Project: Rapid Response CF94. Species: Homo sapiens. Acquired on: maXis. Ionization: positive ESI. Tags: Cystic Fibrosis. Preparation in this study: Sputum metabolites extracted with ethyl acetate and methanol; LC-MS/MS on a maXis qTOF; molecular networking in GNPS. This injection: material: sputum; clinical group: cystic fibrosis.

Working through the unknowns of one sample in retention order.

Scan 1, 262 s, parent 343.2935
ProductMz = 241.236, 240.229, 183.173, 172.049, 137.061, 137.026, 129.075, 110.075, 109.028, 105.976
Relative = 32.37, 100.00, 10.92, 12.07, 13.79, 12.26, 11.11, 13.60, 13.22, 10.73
Tentative composition C19H39N2O3+. Some main peaks are unassigned, so the spectrum may be mixed.

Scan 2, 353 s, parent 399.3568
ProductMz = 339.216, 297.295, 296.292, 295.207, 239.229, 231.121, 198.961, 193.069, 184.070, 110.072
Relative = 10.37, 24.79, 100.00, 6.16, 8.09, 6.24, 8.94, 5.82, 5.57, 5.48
Tentative composition C23H47N2O3+.

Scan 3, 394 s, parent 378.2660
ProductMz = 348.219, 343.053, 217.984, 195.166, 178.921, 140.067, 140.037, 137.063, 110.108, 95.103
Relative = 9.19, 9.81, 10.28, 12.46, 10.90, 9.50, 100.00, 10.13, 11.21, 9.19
assignment = C17H34NO4S+ (C2H6 lost), -, -, -, -, -, C3H10NO3S+, C5H13O2S+, -, -
Tentative composition C19H40NO4S+.
Possible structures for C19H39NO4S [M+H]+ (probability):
2-[hexadecanoyl(methyl)amino]ethanesulfonic acid, CCCCCCCCCCCCCCCC(=O)N(C)CCS(=O)(=O)O: 0.38
other: 0.62

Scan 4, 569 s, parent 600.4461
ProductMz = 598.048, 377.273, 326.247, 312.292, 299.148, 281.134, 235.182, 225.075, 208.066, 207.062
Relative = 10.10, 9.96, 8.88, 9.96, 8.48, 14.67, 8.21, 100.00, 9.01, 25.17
assignment = -, -, C22H32NO+, -, C15H23O6+, -, -, C11H13O5+, -, -
Tentative composition C33H62NO8+. A better scan would help confirm this.

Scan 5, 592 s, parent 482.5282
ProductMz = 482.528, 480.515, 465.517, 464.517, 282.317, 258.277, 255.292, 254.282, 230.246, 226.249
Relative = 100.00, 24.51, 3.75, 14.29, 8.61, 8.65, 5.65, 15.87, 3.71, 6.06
Ion C32H68NO+, likely [M+H]+ of C32H67NO; structure open.

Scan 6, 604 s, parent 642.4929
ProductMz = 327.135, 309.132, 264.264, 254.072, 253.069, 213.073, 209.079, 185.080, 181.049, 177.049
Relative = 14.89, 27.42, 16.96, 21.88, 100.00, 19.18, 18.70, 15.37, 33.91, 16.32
Tentative composition C36H68NO8+. A better scan would help confirm this.

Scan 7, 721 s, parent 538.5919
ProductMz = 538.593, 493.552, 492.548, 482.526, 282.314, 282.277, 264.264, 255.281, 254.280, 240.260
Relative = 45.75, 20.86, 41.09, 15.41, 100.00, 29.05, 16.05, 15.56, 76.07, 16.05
Tentative composition C36H76NO+.

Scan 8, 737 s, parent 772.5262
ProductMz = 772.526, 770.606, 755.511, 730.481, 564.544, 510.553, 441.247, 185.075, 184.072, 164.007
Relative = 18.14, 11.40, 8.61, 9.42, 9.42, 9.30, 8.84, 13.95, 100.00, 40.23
assignment = C45H75NO7P+ (precursor), -, -, C42H69NO7P+ (C3H6 lost), -, -, -, -, -, -
A weak lead: PE 40:7, C45H76NO8P, [M+H-H2O]+.

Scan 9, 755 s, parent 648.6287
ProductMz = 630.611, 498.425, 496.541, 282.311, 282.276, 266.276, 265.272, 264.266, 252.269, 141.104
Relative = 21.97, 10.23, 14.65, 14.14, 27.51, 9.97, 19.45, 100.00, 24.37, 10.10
Composition C42H82NO3+; not identified further.
